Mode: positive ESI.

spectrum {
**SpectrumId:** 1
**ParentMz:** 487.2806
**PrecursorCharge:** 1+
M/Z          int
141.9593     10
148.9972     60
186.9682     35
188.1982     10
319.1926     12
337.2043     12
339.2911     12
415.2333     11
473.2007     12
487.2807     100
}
Best ion formula, uncertain: C23H45NaO7P+. A better scan would help confirm this. It comes off at 7.5 min.

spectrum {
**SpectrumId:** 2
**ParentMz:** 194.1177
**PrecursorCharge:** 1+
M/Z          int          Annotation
58.0657      16           C3H8N+ loss of C8H8O2
107.0493     2            C7H7O+ loss of C4H9NO
111.9684     4
112.9668     2
130.9659     1
130.9780     2
135.0442     57           C8H7O2+ loss of C3H9N
148.9769     5
149.0603     1
194.1178     100          C11H16NO2+ (precursor)
}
Tentatively (4-carboxyphenyl)methyl-trimethylazanium, C[N+](C)(C)Cc1ccc(C(=O)O)cc1 (C11H16NO2, [M]+). It comes off at 7.5 min.
Possible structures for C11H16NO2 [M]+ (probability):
- (4-carboxyphenyl)methyl-trimethylazanium, C[N+](C)(C)Cc1ccc(C(=O)O)cc1 57%
- (3-carboxyphenyl)methyl-trimethylazanium, C[N+](C)(C)Cc1cccc(C(=O)O)c1 6%
- something else 37%

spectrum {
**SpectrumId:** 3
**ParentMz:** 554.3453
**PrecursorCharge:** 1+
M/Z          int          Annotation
57.0703      10           C4H9+
85.1015      9            C6H13+
88.0395      42           C3H6NO2+
104.1072     85           C5H14NO+
105.1107     10
106.0494     14           C3H8NO3+
155.0104     27           C3H8O5P+
184.0739     100          C5H15NO4P+
185.0770     30
369.3383     63           C23H45O3+ loss of C3H8NO6P
}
Probably LPS 20:0, C26H52NO9P, as [M+H]+. It comes off at 7.5 min.

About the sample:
Sample origin: Mus musculus
Acquired on: Q Exactive
Extract: methanol-water (1:1)
Method: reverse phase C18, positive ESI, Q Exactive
Study: ABX 3D Mouse Plates 1-16
